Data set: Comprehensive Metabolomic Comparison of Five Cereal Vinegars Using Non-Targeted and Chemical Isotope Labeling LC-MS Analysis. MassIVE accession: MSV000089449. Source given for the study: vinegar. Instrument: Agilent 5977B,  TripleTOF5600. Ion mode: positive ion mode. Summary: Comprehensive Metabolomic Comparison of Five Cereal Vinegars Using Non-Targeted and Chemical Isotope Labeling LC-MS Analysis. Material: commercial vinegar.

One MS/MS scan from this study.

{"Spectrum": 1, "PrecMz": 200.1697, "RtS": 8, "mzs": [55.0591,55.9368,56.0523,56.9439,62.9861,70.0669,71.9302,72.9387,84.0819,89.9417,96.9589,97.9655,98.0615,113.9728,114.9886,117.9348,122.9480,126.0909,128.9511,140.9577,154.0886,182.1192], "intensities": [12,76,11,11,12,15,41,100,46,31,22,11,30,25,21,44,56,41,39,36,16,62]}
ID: No confident match or formula.
